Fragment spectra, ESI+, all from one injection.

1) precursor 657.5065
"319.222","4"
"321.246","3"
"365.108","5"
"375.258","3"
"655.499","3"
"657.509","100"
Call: The ion is C39H70NaO6+. A better scan would help confirm this. tR 668 s.

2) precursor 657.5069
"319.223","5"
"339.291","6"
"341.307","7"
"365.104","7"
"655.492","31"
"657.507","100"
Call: Best ion formula, uncertain: C39H70NaO6+. tR 660 s.

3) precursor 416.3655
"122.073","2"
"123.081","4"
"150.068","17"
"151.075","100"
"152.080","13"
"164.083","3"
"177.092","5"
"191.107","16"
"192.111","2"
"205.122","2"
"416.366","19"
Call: Formula candidates: C24H51NO2P+ 0.09; C26H46N3O+ 0.09. tR 650 s.

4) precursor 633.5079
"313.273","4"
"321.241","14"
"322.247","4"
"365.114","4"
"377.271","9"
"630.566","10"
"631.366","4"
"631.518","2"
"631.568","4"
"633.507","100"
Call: Best ion formula, uncertain: C39H69O6+. tR 674 s.

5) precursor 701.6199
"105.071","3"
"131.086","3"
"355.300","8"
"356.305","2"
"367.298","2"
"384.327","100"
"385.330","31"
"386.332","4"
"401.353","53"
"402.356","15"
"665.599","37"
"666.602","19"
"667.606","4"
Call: Best ion formula, uncertain: C44H81N2O4+. Likely class: Fatty Acyls. tR 574 s.
Chance of each structure for C44H80N2O4 [M+H]+: CCCCCCC(O)CCCCCCCCCCC(=O)NCc1cccc(CNC(=O)CCCCCCCCCCC(O)CCCCCC)c1 0.28 | CCCCCCC(O)CCCCCCCCCCC(=O)NCc1ccc(CNC(=O)CCCCCCCCCCC(O)CCCCCC)cc1 0.17 | CCCCCCCC(O)CCCCCCCCCC(=O)NCc1cccc(CNC(=O)CCCCCCCCCC(O)CCCCCCC)c1 0.03 | none of these 0.52
Annotated peaks: 355.300 C25H39O+ | 384.327 C26H42NO+ | 401.353 C26H45N2O+ | 665.599 C44H77N2O2+ (loss of 2 H2O)

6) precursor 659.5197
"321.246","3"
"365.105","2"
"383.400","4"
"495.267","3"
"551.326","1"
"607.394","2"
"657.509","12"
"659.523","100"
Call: Best ion formula, uncertain: C39H72NaO6+. A better scan would help confirm this. tR 679 s.

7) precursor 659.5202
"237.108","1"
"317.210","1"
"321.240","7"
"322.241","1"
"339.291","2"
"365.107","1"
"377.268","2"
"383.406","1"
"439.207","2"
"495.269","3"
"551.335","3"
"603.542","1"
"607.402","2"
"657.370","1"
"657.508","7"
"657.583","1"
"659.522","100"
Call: The ion is C39H72NaO6+. A better scan would help confirm this. tR 681 s.

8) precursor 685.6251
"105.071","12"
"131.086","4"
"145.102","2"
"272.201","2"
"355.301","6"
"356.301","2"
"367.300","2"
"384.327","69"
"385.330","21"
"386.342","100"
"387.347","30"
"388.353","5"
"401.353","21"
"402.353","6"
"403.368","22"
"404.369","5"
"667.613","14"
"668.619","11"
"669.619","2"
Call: Best ion formula, uncertain: C44H81N2O3+. tR 665 s.
Chance of each structure for C44H80N2O3 [M+H]+: CCCCCCCCCCCCCCCCCC(=O)NCc1cccc(CNC(=O)CCCCCCCCCCC(O)CCCCCC)c1 0.26 | none of these 0.74
Annotated peaks: 105.071 C8H9+ | 355.301 C25H39O+ | 384.327 C26H42NO+ | 386.342 C26H44NO+ | 401.353 C26H45N2O+ | 403.368 C26H47N2O+ | 667.613 C44H79N2O2+ (loss of H2O)

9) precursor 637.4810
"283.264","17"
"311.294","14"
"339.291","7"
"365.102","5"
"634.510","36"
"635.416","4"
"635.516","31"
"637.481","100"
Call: Best ion formula, uncertain: C39H66NaO5+. A better scan would help confirm this. tR 670 s.

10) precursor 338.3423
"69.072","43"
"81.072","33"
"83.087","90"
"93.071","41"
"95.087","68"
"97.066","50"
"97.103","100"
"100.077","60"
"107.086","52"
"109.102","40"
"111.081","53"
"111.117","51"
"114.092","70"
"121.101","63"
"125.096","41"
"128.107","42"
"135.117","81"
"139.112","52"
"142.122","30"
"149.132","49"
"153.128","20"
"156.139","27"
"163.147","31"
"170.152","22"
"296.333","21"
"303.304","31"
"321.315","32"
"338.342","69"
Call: Likely formula C22H43NO ([M+H]+, ion C22H44NO+). tR 585 s.
Annotated peaks: 83.087 C6H11+ | 93.071 C7H9+ | 95.087 C7H11+ | 97.066 C6H9O+ | 97.103 C7H13+ | 100.077 C5H10NO+ | 107.086 C8H11+ | 109.102 C8H13+ | 111.081 C7H11O+ | 111.117 C8H15+ | 114.092 C6H12NO+ | 121.101 C9H13+ | 125.096 C8H13O+ | 128.107 C7H14NO+ | 135.117 C10H15+ | 139.112 C9H15O+ | 142.122 C8H16NO+ | 149.132 C11H17+ | 153.128 C10H17O+ | 156.139 C9H18NO+ | 296.333 C20H42N+ (loss of C2H2O) | 303.304 C22H39+ (loss of H2O + NH3) | 321.315 C22H41O+ (loss of NH3) | 338.342 C22H44NO+ precursor

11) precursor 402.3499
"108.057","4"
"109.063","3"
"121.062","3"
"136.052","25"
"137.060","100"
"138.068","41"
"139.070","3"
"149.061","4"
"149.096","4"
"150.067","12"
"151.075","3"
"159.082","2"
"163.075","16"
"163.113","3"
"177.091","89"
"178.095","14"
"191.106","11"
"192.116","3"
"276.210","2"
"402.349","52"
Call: Formula candidates: C25H44N3O+ 0.09. tR 632 s.

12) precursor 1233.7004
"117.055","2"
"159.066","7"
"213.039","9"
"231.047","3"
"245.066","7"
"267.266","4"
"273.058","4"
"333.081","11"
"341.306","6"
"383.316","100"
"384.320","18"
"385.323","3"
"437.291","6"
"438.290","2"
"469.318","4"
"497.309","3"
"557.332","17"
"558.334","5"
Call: Tentatively CCCCCCCCCCCCCCCCCC(=O)OCC(COC(=O)C(OC(C)=O)C(OC(C)=O)C(=O)O)OC(C)=O or a related isomer (C31H52O12, [2M+H]+). This ion alone may not settle the call. tR 569 s.
Annotated peaks: 159.066 C7H11O4+ | 213.039 C9H9O6+ | 245.066 C10H13O7+ | 333.081 C13H17O10+ | 341.306 C21H41O3+ | 383.316 C23H43O4+ | 437.291 C25H41O6+ | 469.318 C26H45O7+

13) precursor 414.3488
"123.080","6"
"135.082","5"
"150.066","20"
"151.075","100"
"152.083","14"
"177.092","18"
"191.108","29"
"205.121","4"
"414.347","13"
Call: Formula candidates: C26H44N3O+ 0.39. tR 627 s.

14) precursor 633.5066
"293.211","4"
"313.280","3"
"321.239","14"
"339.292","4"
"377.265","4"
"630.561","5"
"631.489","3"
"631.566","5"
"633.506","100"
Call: Best ion formula, uncertain: C37H70NaO6+. tR 680 s.
Annotated peaks: 321.239 C18H34NaO3+ | 339.292 C21H39O3+ | 633.506 C37H70NaO6+ precursor

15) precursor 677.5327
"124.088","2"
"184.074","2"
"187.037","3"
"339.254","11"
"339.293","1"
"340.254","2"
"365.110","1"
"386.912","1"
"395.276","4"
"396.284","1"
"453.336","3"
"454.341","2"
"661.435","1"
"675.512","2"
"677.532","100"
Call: Best ion formula, uncertain: C39H74NaO7+. tR 639 s.
Annotated peaks: 184.074 C9H12O4+• | 395.276 C21H40NaO5+ | 677.532 C39H74NaO7+ precursor

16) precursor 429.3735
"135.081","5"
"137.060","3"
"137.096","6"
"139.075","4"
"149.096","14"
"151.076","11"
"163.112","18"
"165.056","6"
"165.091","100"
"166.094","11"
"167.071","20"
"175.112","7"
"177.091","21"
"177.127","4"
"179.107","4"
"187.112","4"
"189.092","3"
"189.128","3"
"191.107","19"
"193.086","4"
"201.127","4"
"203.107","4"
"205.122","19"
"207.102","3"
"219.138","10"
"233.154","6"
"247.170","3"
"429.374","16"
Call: Best ion formula, uncertain: C29H49O2+. tR 639 s.
Chance of each structure: Cc1c(C)c2c(c(C)c1O)C=CC(C)(CCCC(C)CCCC(C)CCCC(C)C)O2 as [M+H]+ 0.30 | Tocopherylquinone, CC1=C(C)C(=O)C(CCC(C)(O)CCCC(C)CCCC(C)CCCC(C)C)=C(C)C1=O as [M+H-H2O]+ 0.07 | none of these 0.63
Annotated peaks: 135.081 C9H11O+ | 137.096 C9H13O+ | 149.096 C10H13O+ | 151.076 C9H11O2+ | 163.112 C11H15O+ | 165.091 C10H13O2+ | 175.112 C12H15O+ | 177.091 C11H13O2+ | 191.107 C12H15O2+ | 203.107 C13H15O2+ | 205.122 C13H17O2+ | 219.138 C14H19O2+ | 233.154 C15H21O2+ | 429.374 C29H49O2+ precursor

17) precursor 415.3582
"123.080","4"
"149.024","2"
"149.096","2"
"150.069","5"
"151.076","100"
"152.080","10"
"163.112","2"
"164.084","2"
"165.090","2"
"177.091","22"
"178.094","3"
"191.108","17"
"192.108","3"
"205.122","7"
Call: Best ion formula, uncertain: C28H47O2+. Likely class: Prenol lipids. tR 618 s.
Chance of each structure for C28H46O2 [M+H]+: CC(C)=CCCC(C)CCCC(C)CCCC1(C)CCc2cc(O)c(C)c(C)c2O1 0.28 | CC(C)=CCCC(C)CCCC(C)CCCC1(C)CCc2c(C)c(O)cc(C)c2O1 0.13 | none of these 0.59
Annotated peaks: 151.076 C9H11O2+ | 177.091 C11H13O2+ | 191.108 C12H15O2+ | 205.122 C13H17O2+

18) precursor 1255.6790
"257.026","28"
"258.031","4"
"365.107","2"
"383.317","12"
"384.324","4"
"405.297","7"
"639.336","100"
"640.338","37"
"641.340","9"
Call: Best ion formula, uncertain: C62H104NaO24+. This ion alone may not settle the call. Some main peaks are unassigned, so the spectrum may be mixed. tR 569 s.

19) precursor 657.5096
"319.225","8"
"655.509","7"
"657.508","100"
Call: Best ion formula, uncertain: C39H70NaO6+. A better scan would help confirm this. tR 671 s.
Annotated peaks: 319.225 C18H32NaO3+ | 657.508 C39H70NaO6+ precursor

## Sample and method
Source given for the study: food metagenome
Acquired on: maXis
Method: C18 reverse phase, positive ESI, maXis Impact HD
Extract: ethanol-water
Material: beverage
Title: GFOP - Food - Plate1-26;28
Keywords: Food, Global FoodOmics, GFOP, Beverage
